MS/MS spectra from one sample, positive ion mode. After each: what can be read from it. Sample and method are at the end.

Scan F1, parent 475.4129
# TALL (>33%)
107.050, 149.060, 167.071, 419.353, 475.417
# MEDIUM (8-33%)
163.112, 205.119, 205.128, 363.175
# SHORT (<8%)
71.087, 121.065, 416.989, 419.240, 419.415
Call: [M+H]+ of C31H54O3; a weak lead is octadecyl 3-(3-tert-butyl-4-hydroxyphenyl)propanoate, CCCCCCCCCCCCCCCCCCOC(=O)CCc1ccc(O)c(C(C)(C)C)c1 or something close to it. Likely class: Fatty Acyls. (p = 0.58). Elutes at 8.2 min.
Peak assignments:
475.417 C31H55O3+ (precursor)
419.353 C27H47O3+ (C4H8 lost)
167.071 C9H11O3+
163.112 C11H15O+
149.060 C9H9O2+
121.065 C8H9O+
107.050 C7H7O+
Possible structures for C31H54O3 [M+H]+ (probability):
58% octadecyl 3-(3-tert-butyl-4-hydroxyphenyl)propanoate, CCCCCCCCCCCCCCCCCCOC(=O)CCc1ccc(O)c(C(C)(C)C)c1
6% tetradecyl 3-(3,5-ditert-butyl-4-hydroxyphenyl)propanoate, CCCCCCCCCCCCCCOC(=O)CCc1cc(C(C)(C)C)c(O)c(C(C)(C)C)c1
4% octadecan-2-yl 3-(3-tert-butyl-4-hydroxyphenyl)propanoate, CCCCCCCCCCCCCCCCC(C)OC(=O)CCc1ccc(O)c(C(C)(C)C)c1
4% octadecyl 3-(2-tert-butyl-4-hydroxyphenyl)propanoate, CCCCCCCCCCCCCCCCCCOC(=O)CCc1ccc(O)cc1C(C)(C)C
28% other

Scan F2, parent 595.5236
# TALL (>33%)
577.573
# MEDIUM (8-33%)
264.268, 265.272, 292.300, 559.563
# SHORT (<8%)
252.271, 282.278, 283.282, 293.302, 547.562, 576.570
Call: Tentative composition C37H71O5+. Some main peaks are unassigned, so the spectrum may be mixed. Elutes at 8.0 min.

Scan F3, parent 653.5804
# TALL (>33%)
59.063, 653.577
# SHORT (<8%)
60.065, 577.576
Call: The ion is C39H77N2O5+. Another ion of the same compound would help confirm this. Elutes at 8.0 min.

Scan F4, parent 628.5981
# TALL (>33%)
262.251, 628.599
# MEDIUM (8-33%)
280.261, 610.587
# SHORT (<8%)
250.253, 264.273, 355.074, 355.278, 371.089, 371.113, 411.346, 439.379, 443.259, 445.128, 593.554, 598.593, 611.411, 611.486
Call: Tentative composition C42H78NO2+. Elutes at 8.2 min.

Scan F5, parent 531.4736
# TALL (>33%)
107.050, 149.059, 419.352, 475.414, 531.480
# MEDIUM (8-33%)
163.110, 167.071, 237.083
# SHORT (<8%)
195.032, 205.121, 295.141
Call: [M+H]+ of C35H62O3; probably Irganox 1076, CCCCCCCCCCCCCCCCCCOC(=O)CCc1cc(C(C)(C)C)c(O)c(C(C)(C)C)c1 or a near isomer. (p = 0.77). Elutes at 8.2 min.
Peak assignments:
531.480 C35H63O3+ (precursor)
475.414 C31H55O3+ (C4H8 lost)
419.352 C27H47O3+ (C8H16 lost)
167.071 C9H11O3+
149.059 C9H9O2+
107.050 C7H7O+
Possible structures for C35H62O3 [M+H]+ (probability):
77% Irganox 1076, CCCCCCCCCCCCCCCCCCOC(=O)CCc1cc(C(C)(C)C)c(O)c(C(C)(C)C)c1
23% other

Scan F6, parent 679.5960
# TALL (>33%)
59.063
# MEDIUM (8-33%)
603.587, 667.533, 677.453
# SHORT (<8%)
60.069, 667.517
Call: The ion is C41H79N2O5+. Another ion of the same compound would help confirm this. Elutes at 8.1 min.

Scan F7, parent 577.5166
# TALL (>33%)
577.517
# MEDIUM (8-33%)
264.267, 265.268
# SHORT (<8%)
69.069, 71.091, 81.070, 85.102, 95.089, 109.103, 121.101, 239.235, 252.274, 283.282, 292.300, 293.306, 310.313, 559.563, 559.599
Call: Tentative composition C37H69O4+. Another ion of the same compound would help confirm this. Elutes at 8.0 min.

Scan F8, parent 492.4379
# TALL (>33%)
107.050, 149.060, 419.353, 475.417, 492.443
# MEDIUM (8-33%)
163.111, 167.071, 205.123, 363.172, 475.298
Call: [M+NH4]+ of C31H54O3; a weak lead is octadecyl 3-(3-tert-butyl-4-hydroxyphenyl)propanoate, CCCCCCCCCCCCCCCCCCOC(=O)CCc1ccc(O)c(C(C)(C)C)c1 or something close to it. (p = 0.52). Elutes at 8.3 min.
Peak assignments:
492.443 C31H58NO3+ (precursor)
475.417 C31H55O3+ (NH3 lost)
419.353 C27H47O3+ (C4H11N lost)
205.123 C13H17O2+
167.071 C9H11O3+
163.111 C11H15O+
149.060 C9H9O2+
Possible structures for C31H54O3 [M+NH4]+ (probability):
44% octadecyl 3-(3-tert-butyl-4-hydroxyphenyl)propanoate, CCCCCCCCCCCCCCCCCCOC(=O)CCc1ccc(O)c(C(C)(C)C)c1
10% tetradecyl 3-(3,5-ditert-butyl-4-hydroxyphenyl)propanoate, CCCCCCCCCCCCCCOC(=O)CCc1cc(C(C)(C)C)c(O)c(C(C)(C)C)c1
7% octadecan-2-yl 3-(3-tert-butyl-4-hydroxyphenyl)propanoate, CCCCCCCCCCCCCCCCC(C)OC(=O)CCc1ccc(O)c(C(C)(C)C)c1
5% octadecyl 3-(2-tert-butyl-4-hydroxyphenyl)propanoate, CCCCCCCCCCCCCCCCCCOC(=O)CCc1ccc(O)cc1C(C)(C)C
34% other

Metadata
Organism or sample type: Mus musculus
Sample metadata: material: Retina; genotype: db/db diabetic; health: diabetic; method: positive ion mode
Study: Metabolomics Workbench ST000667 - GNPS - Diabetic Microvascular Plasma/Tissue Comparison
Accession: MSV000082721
